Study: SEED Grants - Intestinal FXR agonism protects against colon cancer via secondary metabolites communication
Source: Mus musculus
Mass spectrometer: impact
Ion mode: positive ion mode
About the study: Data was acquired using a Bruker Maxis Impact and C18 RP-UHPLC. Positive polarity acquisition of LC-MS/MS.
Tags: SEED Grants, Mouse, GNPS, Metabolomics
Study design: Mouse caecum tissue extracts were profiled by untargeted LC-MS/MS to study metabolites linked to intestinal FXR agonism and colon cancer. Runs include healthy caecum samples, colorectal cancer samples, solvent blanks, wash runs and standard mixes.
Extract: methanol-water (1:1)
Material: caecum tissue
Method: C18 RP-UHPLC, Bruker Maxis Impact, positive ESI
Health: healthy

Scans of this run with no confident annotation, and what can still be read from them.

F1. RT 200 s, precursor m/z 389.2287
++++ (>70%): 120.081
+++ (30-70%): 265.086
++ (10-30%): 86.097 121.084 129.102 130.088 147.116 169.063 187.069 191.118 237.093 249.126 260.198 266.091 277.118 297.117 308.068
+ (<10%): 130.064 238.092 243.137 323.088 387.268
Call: Small ions: 130.088 C6H12NO2+, 120.081 C8H10N+, 86.097 C5H12N+. Commonly read as 120.081 (phenylalanine immonium), 86.097 (leucine or isoleucine immonium), though other structures fit.

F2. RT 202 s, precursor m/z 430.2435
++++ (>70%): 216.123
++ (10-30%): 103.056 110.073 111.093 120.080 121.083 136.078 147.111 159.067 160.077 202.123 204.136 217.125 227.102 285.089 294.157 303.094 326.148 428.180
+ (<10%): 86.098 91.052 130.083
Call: Tentative composition C21H36NO8+. This scan alone may not settle the call. (p = 0.75).
Peak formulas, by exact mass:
- 120.080 C8H10N+
- 160.077 C10H10NO+
- 202.123 C13H16NO+
- 216.123 C10H18NO4+
- 294.157 C12H24NO7+

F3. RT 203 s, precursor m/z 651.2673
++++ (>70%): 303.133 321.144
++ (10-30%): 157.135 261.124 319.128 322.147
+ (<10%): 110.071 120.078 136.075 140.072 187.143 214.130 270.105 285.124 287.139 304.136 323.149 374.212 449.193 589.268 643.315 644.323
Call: Tentative composition C33H39N4O10+. (p = 0.64).
Peak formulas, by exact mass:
- 110.071 C5H8N3+
- 157.135 C8H17N2O+
- 261.124 C14H17N2O3+
- 285.124 C16H17N2O3+
- 287.139 C16H19N2O3+
- 303.133 C16H19N2O4+
- 321.144 C16H21N2O5+
- 449.193 C22H29N2O8+
- 589.268 C32H37N4O7+ loss of CH2O3

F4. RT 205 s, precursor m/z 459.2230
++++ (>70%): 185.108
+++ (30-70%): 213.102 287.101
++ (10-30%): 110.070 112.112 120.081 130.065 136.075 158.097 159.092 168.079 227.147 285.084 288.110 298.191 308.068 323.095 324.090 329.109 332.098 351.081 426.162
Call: Small ions: 159.092 C10H11N2+, 158.097 C11H12N+, 130.065 C9H8N+, 120.081 C8H10N+, 112.112 C7H14N+. Commonly read as 130.065 (indole methylene), 120.081 (phenylalanine immonium), though other structures fit.

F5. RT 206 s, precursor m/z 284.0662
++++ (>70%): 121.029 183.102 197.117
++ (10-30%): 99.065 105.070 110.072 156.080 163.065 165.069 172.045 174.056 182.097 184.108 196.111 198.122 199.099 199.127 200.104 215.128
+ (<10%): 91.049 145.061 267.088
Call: Small ions: 145.061 C5H9N2O3+, 105.070 C8H9+.

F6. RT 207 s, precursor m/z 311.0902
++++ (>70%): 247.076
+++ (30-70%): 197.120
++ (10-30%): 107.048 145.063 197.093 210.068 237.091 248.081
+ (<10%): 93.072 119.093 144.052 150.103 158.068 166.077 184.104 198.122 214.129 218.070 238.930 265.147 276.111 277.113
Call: Composition C18H15O5+; not identified further. This scan alone may not settle the call. (p = 0.96).
Peak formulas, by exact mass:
- 237.091 C16H13O2+ loss of C2H2O3
- 247.076 C17H11O2+ loss of CH2O2 + H2O

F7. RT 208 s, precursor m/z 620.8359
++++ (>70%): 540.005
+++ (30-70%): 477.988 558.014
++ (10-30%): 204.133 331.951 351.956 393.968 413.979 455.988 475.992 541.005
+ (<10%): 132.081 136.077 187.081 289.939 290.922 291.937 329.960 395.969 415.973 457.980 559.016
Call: Likely inorganic or metal-containing ion. (p = 0.80)

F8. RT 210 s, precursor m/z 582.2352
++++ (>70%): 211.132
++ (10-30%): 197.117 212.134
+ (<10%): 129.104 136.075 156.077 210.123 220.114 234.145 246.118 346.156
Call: Tentative composition C27H37N5NaO6S+. Another ion of the same compound would help confirm this. (p = 0.72).
Peak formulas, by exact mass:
- 129.104 C6H13N2O+
- 197.117 C11H17O3+
